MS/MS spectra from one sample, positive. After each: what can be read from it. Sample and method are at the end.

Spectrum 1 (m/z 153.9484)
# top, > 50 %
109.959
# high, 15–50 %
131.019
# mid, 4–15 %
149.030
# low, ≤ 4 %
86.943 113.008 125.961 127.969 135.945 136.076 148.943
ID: Reads as inorganic or metal-containing ion. Retention time: 1.3 min.

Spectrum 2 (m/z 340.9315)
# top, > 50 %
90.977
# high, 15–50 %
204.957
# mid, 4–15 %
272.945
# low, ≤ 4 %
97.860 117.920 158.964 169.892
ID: Reads as inorganic or metal-containing ion. Retention time: 1.3 min.

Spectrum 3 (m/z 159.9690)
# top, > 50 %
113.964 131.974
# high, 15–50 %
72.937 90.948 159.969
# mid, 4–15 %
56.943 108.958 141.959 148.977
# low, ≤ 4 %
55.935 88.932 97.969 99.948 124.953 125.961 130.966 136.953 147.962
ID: Reads as inorganic or metal-containing ion. Retention time: 0.1 min.

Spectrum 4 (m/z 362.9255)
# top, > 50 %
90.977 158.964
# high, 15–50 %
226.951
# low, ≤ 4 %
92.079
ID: Reads as inorganic or metal-containing ion. Retention time: 1.4 min.

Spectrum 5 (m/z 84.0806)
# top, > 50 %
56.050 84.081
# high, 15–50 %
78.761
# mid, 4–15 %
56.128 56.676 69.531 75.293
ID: Ion formula C5H10N+; adduct and structure open. This scan alone may not settle the call. Retention time: 0.0 min.
Peak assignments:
m/z 84.081 precursor
m/z 56.050 C3H6N+ loss of C2H4
Candidates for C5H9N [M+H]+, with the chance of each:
Pentanenitrile, CCCCC#N 0.11
2-Methylbutyronitrile, CCC(C)C#N 0.05
something else 0.84

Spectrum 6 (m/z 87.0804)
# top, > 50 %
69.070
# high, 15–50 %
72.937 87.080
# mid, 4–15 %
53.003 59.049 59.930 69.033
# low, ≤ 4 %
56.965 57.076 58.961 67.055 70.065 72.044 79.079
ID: Ion C5H11O+, likely [M+H]+ of C5H10O; structure open. Likely class: Organooxygen compounds. This scan alone may not settle the call. Retention time: 0.9 min.
Peak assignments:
m/z 87.080 precursor
m/z 69.070 C5H9+ loss of H2O
m/z 59.049 C3H7O+ loss of C2H4
Candidates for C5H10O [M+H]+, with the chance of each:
Cyclopentanol, OC1CCCC1 0.31
2-methyl-3-buten-2-ol, C=CC(C)(C)O 0.05
something else 0.64

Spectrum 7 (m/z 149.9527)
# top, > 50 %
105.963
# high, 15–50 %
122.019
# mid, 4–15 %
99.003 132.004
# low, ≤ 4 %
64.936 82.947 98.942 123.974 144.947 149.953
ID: Reads as inorganic or metal-containing ion. Retention time: 1.3 min.

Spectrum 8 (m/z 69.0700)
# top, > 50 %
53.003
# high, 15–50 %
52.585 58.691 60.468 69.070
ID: Tentative composition C5H9+. This scan alone may not settle the call. Retention time: 0.8 min.

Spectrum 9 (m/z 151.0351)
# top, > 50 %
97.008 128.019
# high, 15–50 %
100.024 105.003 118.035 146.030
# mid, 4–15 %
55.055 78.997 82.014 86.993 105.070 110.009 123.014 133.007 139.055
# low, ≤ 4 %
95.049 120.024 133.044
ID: Probably not a sample metabolite as such: magnesium adduct ion, MgC5H7N2O2+. Retention time: 1.2 min.

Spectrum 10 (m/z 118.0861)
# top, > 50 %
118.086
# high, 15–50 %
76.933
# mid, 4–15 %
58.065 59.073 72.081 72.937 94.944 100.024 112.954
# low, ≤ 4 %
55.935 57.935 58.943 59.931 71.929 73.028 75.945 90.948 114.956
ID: Ion formula C5H12NO2+; adduct and structure open. Retention time: 0.0 min.

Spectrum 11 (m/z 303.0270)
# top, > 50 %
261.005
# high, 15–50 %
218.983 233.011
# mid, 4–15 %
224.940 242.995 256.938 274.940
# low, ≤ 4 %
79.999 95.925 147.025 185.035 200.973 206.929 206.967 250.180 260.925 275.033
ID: Tentative formulas, best first: C10H11N2O7S+, score 0.31. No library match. Retention time: 1.2 min.

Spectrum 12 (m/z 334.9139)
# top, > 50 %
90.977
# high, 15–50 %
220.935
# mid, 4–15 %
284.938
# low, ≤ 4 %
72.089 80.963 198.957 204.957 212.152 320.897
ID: Reads as inorganic or metal-containing ion. Retention time: 1.3 min.

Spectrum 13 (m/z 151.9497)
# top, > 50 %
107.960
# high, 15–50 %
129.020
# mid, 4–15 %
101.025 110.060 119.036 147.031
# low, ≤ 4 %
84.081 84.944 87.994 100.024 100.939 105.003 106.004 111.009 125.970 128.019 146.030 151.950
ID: Reads as inorganic or metal-containing ion. Retention time: 1.3 min.

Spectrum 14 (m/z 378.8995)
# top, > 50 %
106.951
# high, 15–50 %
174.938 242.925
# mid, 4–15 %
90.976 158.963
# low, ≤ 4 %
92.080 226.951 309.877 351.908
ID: Reads as inorganic or metal-containing ion. Retention time: 1.4 min.

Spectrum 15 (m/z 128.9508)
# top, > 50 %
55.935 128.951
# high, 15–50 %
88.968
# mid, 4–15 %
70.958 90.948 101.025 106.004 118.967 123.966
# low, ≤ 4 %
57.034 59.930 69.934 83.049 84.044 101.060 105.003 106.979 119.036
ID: Reads as inorganic or metal-containing ion. Retention time: 1.1 min.

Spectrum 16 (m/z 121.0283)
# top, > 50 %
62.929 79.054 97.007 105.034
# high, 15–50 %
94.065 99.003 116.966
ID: No formula scored well. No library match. Retention time: 0.4 min.

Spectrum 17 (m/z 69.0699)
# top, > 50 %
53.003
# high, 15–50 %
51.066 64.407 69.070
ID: Tentative composition C5H9+. This scan alone may not settle the call. Retention time: 0.1 min.

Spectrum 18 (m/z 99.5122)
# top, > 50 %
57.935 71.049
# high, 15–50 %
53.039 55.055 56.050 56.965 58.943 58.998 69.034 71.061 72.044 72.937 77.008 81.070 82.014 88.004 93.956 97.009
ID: No formula scored well. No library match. Retention time: 0.8 min.

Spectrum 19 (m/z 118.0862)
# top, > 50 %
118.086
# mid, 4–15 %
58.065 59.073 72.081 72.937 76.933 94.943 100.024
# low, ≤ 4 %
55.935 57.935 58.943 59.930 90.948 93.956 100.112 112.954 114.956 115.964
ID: Ion formula C5H12NO2+; adduct and structure open. Retention time: 0.8 min.

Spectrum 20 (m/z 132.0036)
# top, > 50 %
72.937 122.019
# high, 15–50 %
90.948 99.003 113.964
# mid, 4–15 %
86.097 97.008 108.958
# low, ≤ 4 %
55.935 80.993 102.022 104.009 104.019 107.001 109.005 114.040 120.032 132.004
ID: Reads as inorganic or metal-containing ion. Retention time: 1.2 min.

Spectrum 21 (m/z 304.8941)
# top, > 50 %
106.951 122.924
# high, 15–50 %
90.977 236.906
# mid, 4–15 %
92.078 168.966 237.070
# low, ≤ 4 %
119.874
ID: Reads as inorganic or metal-containing ion. Retention time: 1.4 min.

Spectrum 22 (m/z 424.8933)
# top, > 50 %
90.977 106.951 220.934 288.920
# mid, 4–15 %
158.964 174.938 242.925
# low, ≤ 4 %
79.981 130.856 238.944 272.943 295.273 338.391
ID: Reads as inorganic or metal-containing ion. Retention time: 1.4 min.

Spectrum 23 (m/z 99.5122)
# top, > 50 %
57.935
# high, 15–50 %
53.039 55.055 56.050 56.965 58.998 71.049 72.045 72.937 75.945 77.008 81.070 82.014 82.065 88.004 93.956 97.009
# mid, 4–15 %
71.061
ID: No formula scored well. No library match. Retention time: 0.5 min.

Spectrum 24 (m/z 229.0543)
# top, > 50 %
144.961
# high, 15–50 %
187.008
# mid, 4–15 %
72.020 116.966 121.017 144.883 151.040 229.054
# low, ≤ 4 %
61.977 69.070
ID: Losses from the precursor: C3H6 to 187.008. Tentative formulas, best first: C12H15Cl2+, score 0.58. Under C12H15Cl2+: fragments: 187.008 C9H9Cl2+, 144.961 C6H3Cl2+. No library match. Retention time: 0.4 min.

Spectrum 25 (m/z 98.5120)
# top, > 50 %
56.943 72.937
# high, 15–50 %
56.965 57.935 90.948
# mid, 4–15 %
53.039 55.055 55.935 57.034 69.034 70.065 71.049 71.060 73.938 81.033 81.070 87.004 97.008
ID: No formula scored well. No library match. Retention time: 0.8 min.

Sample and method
Species: Homo sapiens
Sample: method: LC-MS/MS positive, data-dependent MS2 setting IE0; material: meconium
Data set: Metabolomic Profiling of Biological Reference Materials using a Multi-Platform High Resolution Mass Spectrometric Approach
